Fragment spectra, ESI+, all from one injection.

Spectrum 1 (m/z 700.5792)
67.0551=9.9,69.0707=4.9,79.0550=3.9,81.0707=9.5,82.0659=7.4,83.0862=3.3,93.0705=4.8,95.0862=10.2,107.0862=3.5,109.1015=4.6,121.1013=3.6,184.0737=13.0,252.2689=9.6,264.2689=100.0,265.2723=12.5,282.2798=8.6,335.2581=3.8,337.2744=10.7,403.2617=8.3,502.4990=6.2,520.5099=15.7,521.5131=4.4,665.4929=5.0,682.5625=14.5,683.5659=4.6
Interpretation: Fragments with one fitting formula: 95.0862 C7H11+, 82.0659 C5H8N+, 81.0707 C6H9+, 67.0551 C5H7+. Formula: undetermined. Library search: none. Observed at 12.4 min.

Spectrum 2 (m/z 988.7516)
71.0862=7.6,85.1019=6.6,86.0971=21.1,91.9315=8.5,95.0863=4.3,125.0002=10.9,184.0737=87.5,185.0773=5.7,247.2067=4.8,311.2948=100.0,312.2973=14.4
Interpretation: Fragments with one fitting formula: 86.0971 C5H12N+, 85.1019 C6H13+, 71.0862 C5H11+. Formula: undetermined. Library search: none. Observed at 12.5 min.

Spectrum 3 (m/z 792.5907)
60.0817=3.8,86.0971=20.1 C5H12N+,125.0002=10.7 C2H6O4P+,184.0737=100.0,185.0773=3.8,792.5924=6.7 C46H83NO7P+ (precursor)
Interpretation: Likely the lipid PC O-38:6 (C46H82NO7P, [M+H]+). Observed at 12.5 min.

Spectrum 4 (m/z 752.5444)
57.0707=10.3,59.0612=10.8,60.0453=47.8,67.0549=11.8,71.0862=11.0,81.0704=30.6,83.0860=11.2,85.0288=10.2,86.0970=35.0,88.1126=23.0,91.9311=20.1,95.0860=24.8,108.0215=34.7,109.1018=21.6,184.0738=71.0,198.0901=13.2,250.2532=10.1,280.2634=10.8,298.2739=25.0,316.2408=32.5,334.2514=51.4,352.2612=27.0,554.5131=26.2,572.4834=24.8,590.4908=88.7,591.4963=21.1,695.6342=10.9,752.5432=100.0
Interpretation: Losses from the precursor: C6H10O5 to 590.4908, C6H12O6 to 572.4834. Fragments with one fitting formula: 109.1018 C8H13+, 95.0860 C7H11+, 88.1126 C5H14N+, 86.0970 C5H12N+, 85.0288 C4H5O2+, 83.0860 C6H11+, 81.0704 C6H9+, 71.0862 C5H11+, 67.0549 C5H7+, 60.0453 C2H6NO+, 59.0612 C2H7N2+, 57.0707 C4H9+. Tentative formulas, best first: C46H74NO7+, score 0.09. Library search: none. Observed at 12.6 min.

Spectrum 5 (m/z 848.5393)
60.0815=4.3 C3H10N+,67.0549=7.8 C5H7+,69.0707=3.7,71.0736=4.9,71.0862=5.3 C5H11+,81.0706=10.2 C6H9+,86.0971=57.6 C5H12N+,91.9315=7.1,93.0707=4.5 C7H9+,95.0860=11.8 C7H11+,109.1015=4.6 C8H13+,125.0002=12.8,146.9820=80.0 C2H5NaO4P+,184.0737=100.0,185.0775=5.9,575.5029=12.6,597.4858=17.5,598.4891=4.5,629.5148=14.6,630.5146=4.0,721.4760=5.9,780.5513=53.1,781.5536=19.4,789.4761=5.5 C42H71NaO10P+ (C3H9N lost)
Interpretation: Tentative composition C45H80NNaO10P+. Another ion of the same compound would help confirm this. Observed at 12.4 min.

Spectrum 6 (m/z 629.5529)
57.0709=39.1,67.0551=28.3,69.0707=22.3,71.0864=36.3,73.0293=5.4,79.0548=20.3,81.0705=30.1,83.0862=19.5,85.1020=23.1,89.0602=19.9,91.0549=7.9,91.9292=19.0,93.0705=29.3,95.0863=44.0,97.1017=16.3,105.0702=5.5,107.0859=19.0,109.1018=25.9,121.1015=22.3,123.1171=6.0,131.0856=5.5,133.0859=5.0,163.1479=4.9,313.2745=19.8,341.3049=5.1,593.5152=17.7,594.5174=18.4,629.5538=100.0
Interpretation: Tentative composition C37H74NO6+. Observed at 12.5 min.

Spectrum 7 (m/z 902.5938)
86.0971=20.4 C5H12N+,125.0002=10.9,184.0737=100.0,185.0772=5.0,902.5929=7.9 C49H86NNaO10P+ (precursor)
Interpretation: Tentative composition C49H86NNaO10P+. Another ion of the same compound would help confirm this. Observed at 12.4 min.

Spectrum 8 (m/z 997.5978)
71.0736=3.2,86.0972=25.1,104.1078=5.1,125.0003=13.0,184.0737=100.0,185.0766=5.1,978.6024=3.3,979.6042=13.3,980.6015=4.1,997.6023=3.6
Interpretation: Fragments with one fitting formula: 104.1078 C5H14NO+, 86.0972 C5H12N+. Formula: undetermined. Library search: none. Observed at 12.5 min.

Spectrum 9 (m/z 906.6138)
67.0550=4.5 C5H7+,71.0863=3.8,79.0551=3.1,81.0706=6.0 C6H9+,86.0971=20.2,93.0704=5.1 C7H9+,95.0861=7.4 C7H11+,125.0001=11.8 C2H6O4P+,184.0737=100.0,185.0774=7.5,629.5511=34.0 C41H73O4+,630.5550=11.1
Interpretation: Tentative composition C47H89NO13P+. Observed at 12.4 min.

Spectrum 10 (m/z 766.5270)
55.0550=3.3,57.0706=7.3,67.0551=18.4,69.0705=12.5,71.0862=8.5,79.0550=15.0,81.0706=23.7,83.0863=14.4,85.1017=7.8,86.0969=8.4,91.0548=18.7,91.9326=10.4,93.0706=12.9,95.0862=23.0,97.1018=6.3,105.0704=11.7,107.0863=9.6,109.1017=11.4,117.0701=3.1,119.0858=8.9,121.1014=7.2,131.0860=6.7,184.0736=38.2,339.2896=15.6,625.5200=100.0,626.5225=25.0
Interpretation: Fragments with one fitting formula: 131.0860 C10H11+, 121.1014 C9H13+, 119.0858 C9H11+, 109.1017 C8H13+, 107.0863 C8H11+, 105.0704 C8H9+, 97.1018 C7H13+, 95.0862 C7H11+, 93.0706 C7H9+, 91.0548 C7H7+, 86.0969 C5H12N+, 85.1017 C6H13+, 83.0863 C6H11+, 81.0706 C6H9+, 79.0550 C6H7+, 71.0862 C5H11+, 69.0705 C5H9+, 67.0551 C5H7+, 57.0706 C4H9+. Often a marker: 91.0548 (benzyl or tropylium); isomers are possible. Formula: undetermined. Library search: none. Observed at 12.5 min.

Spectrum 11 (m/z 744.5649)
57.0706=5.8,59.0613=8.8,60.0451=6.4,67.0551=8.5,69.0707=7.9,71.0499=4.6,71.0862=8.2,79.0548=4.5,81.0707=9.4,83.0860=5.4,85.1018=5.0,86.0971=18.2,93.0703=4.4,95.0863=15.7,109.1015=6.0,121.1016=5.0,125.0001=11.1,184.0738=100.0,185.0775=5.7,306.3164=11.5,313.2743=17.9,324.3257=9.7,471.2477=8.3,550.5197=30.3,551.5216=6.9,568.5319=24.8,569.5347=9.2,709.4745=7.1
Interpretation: Fragments with one fitting formula: 109.1015 C8H13+, 95.0863 C7H11+, 86.0971 C5H12N+, 83.0860 C6H11+, 81.0707 C6H9+, 71.0862 C5H11+, 69.0707 C5H9+, 67.0551 C5H7+, 60.0451 C2H6NO+, 59.0613 C2H7N2+, 57.0706 C4H9+. Formula: undetermined. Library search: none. Observed at 12.4 min.

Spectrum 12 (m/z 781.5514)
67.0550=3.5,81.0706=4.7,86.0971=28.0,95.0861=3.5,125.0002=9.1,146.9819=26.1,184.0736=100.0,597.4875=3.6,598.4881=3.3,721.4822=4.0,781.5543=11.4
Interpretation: Tentatively the lipid PC 36:5 (C44H78NO8P, [M+H]+). What was isolated is the M+1 isotope of that ion. Observed at 12.5 min.

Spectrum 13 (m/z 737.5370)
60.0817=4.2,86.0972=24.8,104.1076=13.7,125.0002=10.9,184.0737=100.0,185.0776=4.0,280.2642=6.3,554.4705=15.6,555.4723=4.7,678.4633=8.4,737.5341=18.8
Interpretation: Fragments with one fitting formula: 104.1076 C5H14NO+, 86.0972 C5H12N+. Formula: undetermined. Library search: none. Observed at 12.6 min.

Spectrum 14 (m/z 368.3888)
57.0708=4.5 C4H9+,60.0453=19.5 C2H6NO+,69.0705=0.9 C5H9+,71.0864=4.4 C5H11+,72.0450=0.7,74.0608=0.6,81.0704=1.1 C6H9+,85.1020=2.0 C6H13+,91.9319=1.5,95.0860=1.0 C7H11+,109.1013=0.8,161.1327=0.7,368.3891=100.0 C24H50NO+ (precursor)
Interpretation: [M+H]+ of C24H49NO; a weak lead is N-docosylacetamide, CCCCCCCCCCCCCCCCCCCCCCNC(C)=O or something close to it. Class: Carboxylic acids and derivatives. Observed at 12.6 min.
Structure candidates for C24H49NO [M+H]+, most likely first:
55% N-docosylacetamide, CCCCCCCCCCCCCCCCCCCCCCNC(C)=O
45% none of these

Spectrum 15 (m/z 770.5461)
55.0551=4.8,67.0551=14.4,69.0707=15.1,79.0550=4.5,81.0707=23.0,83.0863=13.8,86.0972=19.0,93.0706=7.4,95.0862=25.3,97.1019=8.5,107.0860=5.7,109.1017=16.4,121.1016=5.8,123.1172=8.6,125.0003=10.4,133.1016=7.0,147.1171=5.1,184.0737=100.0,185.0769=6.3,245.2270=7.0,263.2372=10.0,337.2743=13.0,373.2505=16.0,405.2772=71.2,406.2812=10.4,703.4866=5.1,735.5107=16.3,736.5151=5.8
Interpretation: Losses from the precursor: H2O + NH3 to 735.5107. Fragments with one fitting formula: 147.1171 C11H15+, 133.1016 C10H13+, 123.1172 C9H15+, 121.1016 C9H13+, 109.1017 C8H13+, 107.0860 C8H11+, 97.1019 C7H13+, 95.0862 C7H11+, 93.0706 C7H9+, 86.0972 C5H12N+, 83.0863 C6H11+, 81.0707 C6H9+, 69.0707 C5H9+, 67.0551 C5H7+. Formula: undetermined. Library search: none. Observed at 12.6 min.

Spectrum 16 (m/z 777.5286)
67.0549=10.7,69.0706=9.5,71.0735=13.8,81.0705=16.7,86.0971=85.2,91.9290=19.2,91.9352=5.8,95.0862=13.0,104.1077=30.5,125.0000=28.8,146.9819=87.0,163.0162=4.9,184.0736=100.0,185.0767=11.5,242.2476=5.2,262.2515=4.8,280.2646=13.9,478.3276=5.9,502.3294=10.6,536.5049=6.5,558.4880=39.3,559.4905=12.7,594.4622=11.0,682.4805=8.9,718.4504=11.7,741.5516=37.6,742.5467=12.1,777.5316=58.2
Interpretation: Fragments with one fitting formula: 104.1077 C5H14NO+, 95.0862 C7H11+, 86.0971 C5H12N+, 81.0705 C6H9+, 69.0706 C5H9+, 67.0549 C5H7+. Often a marker: 104.1077 (choline); isomers are possible. Formula: undetermined. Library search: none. Observed at 12.4 min.

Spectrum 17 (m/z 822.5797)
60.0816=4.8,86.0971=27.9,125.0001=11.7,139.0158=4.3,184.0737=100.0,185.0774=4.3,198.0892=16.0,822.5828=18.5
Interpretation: Tentative composition C47H83NO8P+. Observed at 12.4 min.

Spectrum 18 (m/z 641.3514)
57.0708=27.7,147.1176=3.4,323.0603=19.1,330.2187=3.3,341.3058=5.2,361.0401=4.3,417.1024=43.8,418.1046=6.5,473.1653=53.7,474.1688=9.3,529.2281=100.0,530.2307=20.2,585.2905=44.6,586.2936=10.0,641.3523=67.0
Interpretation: Losses from the precursor: C4H8 to 585.2905. Fragments with one fitting formula: 57.0708 C4H9+. Formula: undetermined. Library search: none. Observed at 12.4 min.

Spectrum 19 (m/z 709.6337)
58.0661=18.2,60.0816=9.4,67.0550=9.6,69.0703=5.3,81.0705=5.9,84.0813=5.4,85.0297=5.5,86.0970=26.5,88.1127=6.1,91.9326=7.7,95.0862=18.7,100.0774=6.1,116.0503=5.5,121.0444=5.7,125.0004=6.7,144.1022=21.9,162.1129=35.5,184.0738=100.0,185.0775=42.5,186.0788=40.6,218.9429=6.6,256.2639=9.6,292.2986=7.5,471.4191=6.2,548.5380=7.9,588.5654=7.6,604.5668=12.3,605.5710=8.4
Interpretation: Fragments with one fitting formula: 116.0503 C8H6N+, 95.0862 C7H11+, 88.1127 C5H14N+, 86.0970 C5H12N+, 85.0297 C4H5O2+, 84.0813 C5H10N+, 81.0705 C6H9+, 69.0703 C5H9+, 67.0550 C5H7+, 60.0816 C3H10N+, 58.0661 C3H8N+. Formula: undetermined. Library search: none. Observed at 12.5 min.

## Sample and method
Organism or sample type: Homo sapiens
MS platform: Q-Exactive
Preparation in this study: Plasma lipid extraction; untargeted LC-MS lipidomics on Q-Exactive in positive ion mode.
Clinical group: early-stage lung cancer
Method: positive mode LC-MS, Q-Exactive
Material: plasma
Project: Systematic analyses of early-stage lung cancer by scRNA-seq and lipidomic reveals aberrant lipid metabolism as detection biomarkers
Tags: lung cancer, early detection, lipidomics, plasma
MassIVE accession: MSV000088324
